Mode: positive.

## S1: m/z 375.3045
strong (>30%): 207.1164 [C16H15+] 375.3034 [C28H39+ precursor]
medium (5-30%): 263.1791 [C20H23+] 319.2414 [C24H31+ (loss of C4H8)] 360.2802
ID: Ion formula probably C28H39+. Eluted at 37.3 min.

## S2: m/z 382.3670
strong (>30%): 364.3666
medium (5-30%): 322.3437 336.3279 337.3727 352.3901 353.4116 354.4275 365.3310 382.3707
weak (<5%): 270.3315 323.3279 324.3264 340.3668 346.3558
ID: Ion formula C24H48NO2+; adduct and structure open. A better scan would help confirm this. Some main peaks are unassigned, so the spectrum may be mixed. Eluted at 37.3 min.

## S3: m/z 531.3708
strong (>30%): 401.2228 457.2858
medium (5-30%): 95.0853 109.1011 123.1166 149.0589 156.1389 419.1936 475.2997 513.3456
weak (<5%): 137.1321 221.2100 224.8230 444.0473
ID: Fragments with one fitting formula: 156.1389 C9H18NO+, 123.1166 C9H15+, 109.1011 C8H13+, 95.0853 C7H11+. Formula: undetermined. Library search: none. Eluted at 37.3 min.

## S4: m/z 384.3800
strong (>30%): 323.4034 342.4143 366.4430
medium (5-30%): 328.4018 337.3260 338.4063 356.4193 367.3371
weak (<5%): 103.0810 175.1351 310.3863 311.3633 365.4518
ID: Ion formula probably C24H50NO2+. A better scan would help confirm this. Some main peaks are unassigned, so the spectrum may be mixed. Eluted at 37.4 min.

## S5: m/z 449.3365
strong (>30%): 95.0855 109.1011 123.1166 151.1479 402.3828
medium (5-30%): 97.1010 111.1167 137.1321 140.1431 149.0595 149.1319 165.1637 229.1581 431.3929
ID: Fragments with one fitting formula: 165.1637 C12H21+, 151.1479 C11H19+, 149.1319 C11H17+, 140.1431 C9H18N+, 137.1321 C10H17+, 123.1166 C9H15+, 111.1167 C8H15+, 109.1011 C8H13+, 97.1010 C7H13+, 95.0855 C7H11+. Formula candidates: C26H45N2O4+ 0.43. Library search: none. Eluted at 37.4 min.

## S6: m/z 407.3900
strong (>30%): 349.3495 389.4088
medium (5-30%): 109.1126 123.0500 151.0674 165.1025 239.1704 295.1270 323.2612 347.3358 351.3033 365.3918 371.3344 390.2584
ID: Ion formula C27H51O2+; adduct and structure open. A better scan would help confirm this. Some main peaks are unassigned, so the spectrum may be mixed. Eluted at 37.4 min.

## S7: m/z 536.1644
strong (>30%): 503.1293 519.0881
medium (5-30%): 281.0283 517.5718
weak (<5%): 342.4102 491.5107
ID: Likely siloxane background ion. A better scan would help confirm this. Eluted at 37.5 min.

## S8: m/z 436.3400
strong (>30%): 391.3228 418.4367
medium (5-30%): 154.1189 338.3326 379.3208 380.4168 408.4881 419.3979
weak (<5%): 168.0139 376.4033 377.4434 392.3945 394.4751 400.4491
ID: Ion formula probably C26H46NO4+. A better scan would help confirm this. Eluted at 37.5 min.

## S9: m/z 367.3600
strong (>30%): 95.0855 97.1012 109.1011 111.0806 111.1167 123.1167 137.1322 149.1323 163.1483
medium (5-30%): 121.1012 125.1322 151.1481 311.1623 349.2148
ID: Fragments with one fitting formula: 163.1483 C12H19+, 151.1481 C11H19+, 149.1323 C11H17+, 137.1322 C10H17+, 125.1322 C9H17+, 123.1167 C9H15+, 121.1012 C9H13+, 111.1167 C8H15+, 109.1011 C8H13+, 97.1012 C7H13+, 95.0855 C7H11+. Formula: undetermined. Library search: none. Eluted at 37.7 min.

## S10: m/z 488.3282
strong (>30%): 320.1403 [C17H23NO3P+] 375.2860 376.2032 [C21H31NO3P+]
medium (5-30%): 251.1976 264.0778 [C13H15NO3P+] 376.2902 432.2677 [C25H39NO3P+ (loss of C4H8)]
weak (<5%): 109.1009 252.2002 404.2431
ID: Ion C29H47NO3P+, likely [M+H]+ of C29H46NO3P; structure open. Eluted at 37.8 min.
Ranked candidates for C29H46NO3P [M+H]+: CC(C)(C)c1cc(Nc2cc(C(C)(C)C)cc(C(C)(C)C)c2OP(C)(=O)O)cc(C(C)(C)C)c1 (10%); not listed (90%)

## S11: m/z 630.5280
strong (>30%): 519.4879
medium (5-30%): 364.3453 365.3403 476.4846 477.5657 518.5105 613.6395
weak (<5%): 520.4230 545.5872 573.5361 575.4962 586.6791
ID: Likely inorganic or metal-containing ion. A better scan would help confirm this. Eluted at 37.9 min.

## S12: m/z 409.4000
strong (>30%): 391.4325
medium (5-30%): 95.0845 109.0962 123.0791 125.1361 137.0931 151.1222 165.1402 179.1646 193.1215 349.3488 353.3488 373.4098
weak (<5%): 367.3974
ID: Ion formula C27H53O2+; adduct and structure open. A better scan would help confirm this. Some main peaks are unassigned, so the spectrum may be mixed. Eluted at 38.0 min.

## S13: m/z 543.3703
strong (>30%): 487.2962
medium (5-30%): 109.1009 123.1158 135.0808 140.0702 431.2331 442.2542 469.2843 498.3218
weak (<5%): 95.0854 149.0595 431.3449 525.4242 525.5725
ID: Fragments with one fitting formula: 135.0808 C9H11O+, 109.1009 C8H13+. Formula: undetermined. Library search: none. Eluted at 38.0 min.

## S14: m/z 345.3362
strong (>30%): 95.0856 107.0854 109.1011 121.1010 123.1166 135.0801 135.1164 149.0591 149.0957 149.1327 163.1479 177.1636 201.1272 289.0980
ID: Ion formula probably C21H45O3+. A better scan would help confirm this. Eluted at 38.1 min.

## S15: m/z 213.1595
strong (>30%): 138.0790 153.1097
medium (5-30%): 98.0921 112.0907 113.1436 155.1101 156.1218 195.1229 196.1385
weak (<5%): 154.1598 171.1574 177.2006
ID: Ion formula probably C11H21N2O2+. Some main peaks are unassigned, so the spectrum may be mixed. Eluted at 38.1 min.

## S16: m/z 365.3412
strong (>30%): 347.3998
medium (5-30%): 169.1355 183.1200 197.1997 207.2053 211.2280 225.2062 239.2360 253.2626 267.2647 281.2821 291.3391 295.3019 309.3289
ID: Ion formula C24H45O2+; adduct and structure open. A better scan would help confirm this. Some main peaks are unassigned, so the spectrum may be mixed. Eluted at 38.1 min.

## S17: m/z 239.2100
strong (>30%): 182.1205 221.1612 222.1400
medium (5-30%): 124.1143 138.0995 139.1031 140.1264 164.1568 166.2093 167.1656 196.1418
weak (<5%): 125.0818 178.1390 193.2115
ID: Ion formula C14H27N2O+; adduct and structure open. A better scan would help confirm this. Some main peaks are unassigned, so the spectrum may be mixed. Eluted at 38.1 min.

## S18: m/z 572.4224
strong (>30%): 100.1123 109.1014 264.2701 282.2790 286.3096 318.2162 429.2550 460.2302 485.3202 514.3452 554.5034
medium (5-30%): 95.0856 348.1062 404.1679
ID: Fragments with one fitting formula: 109.1014 C8H13+, 100.1123 C6H14N+, 95.0856 C7H11+. Formula: undetermined. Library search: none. Eluted at 38.1 min.

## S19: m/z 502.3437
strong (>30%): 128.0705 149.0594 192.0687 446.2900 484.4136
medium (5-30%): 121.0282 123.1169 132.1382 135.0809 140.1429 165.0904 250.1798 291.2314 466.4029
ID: Fragments with one fitting formula: 140.1429 C9H18N+, 135.0809 C9H11O+, 132.1382 C7H18NO+, 123.1169 C9H15+. Formula: undetermined. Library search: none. Eluted at 38.3 min.

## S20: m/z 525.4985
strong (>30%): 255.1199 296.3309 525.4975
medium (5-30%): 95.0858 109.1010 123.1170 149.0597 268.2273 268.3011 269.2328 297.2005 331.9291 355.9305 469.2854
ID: Fragments with one fitting formula: 123.1170 C9H15+, 109.1010 C8H13+, 95.0858 C7H11+. Formula: undetermined. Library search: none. Eluted at 38.5 min.

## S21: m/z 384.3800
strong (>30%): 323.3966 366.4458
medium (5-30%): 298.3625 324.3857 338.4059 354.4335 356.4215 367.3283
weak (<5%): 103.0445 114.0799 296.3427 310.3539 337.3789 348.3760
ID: Ion formula probably C24H50NO2+. A better scan would help confirm this. Some main peaks are unassigned, so the spectrum may be mixed. Eluted at 38.5 min.

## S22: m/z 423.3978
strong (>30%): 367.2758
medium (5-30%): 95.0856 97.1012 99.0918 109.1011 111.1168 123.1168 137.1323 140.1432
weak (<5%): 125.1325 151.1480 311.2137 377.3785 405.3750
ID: Fragments with one fitting formula: 140.1432 C9H18N+, 137.1323 C10H17+, 123.1168 C9H15+, 111.1168 C8H15+, 109.1011 C8H13+, 99.0918 C5H11N2+, 97.1012 C7H13+, 95.0856 C7H11+. Formula: undetermined. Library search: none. Eluted at 38.5 min.

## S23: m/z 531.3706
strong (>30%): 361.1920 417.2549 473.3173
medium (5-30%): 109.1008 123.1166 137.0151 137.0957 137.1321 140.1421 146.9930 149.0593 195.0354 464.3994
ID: Fragments with one fitting formula: 137.1321 C10H17+, 123.1166 C9H15+, 109.1008 C8H13+. Formula candidates: C31H52N2O3P+ 0.10. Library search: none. Eluted at 38.6 min.

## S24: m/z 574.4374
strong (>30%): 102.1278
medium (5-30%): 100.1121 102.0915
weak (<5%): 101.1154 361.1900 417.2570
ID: Fragments with one fitting formula: 102.1278 C6H16N+, 100.1121 C6H14N+. Formula candidates: C35H61NO3P+ 0.12. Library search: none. Eluted at 38.8 min.

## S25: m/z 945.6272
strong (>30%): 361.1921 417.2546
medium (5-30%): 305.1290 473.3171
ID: Ion formula probably C58H91O6P2+. Likely class: Benzene and substituted derivatives. Eluted at 38.8 min.
Ranked candidates for C29H45O3P [2M+H]+: bis(2,4-ditert-butylphenyl) methyl phosphite, COP(Oc1ccc(C(C)(C)C)cc1C(C)(C)C)Oc1ccc(C(C)(C)C)cc1C(C)(C)C (29%); CC(C)(C)c1ccc(OP(C)(=O)Oc2ccc(C(C)(C)C)cc2C(C)(C)C)c(C(C)(C)C)c1 (11%); not listed (60%)

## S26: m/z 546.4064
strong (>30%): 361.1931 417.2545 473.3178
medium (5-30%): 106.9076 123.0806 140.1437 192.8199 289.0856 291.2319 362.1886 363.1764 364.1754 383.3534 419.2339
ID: Fragments with one fitting formula: 140.1437 C9H18N+. Formula candidates: C33H57NO3P+ 0.10. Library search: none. Eluted at 38.9 min.

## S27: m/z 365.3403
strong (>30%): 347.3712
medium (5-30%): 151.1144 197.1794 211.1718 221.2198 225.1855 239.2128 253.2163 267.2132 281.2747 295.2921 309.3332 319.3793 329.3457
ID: Ion formula C24H45O2+; adduct and structure open. A better scan would help confirm this. Some main peaks are unassigned, so the spectrum may be mixed. Eluted at 39.2 min.

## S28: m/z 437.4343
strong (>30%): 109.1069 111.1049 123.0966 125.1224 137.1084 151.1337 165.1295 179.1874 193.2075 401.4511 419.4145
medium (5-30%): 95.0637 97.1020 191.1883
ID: Ion formula C29H57O2+; adduct and structure open. A better scan would help confirm this. Some main peaks are unassigned, so the spectrum may be mixed. Eluted at 39.4 min.

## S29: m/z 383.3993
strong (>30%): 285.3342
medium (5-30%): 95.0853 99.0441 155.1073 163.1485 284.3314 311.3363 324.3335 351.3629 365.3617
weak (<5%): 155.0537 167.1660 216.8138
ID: Ion formula C24H51N2O+; adduct and structure open. A better scan would help confirm this. Eluted at 39.5 min.

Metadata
Organism: Homo sapiens
Instrument: LTQ Orbitrap Velos
Preparation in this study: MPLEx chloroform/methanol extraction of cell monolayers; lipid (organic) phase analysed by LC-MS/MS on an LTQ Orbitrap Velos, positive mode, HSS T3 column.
Material: primary human airway epithelial cells
Treatment: mock infection
Method: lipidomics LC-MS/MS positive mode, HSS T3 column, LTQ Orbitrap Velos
Time: 36 h
Dataset: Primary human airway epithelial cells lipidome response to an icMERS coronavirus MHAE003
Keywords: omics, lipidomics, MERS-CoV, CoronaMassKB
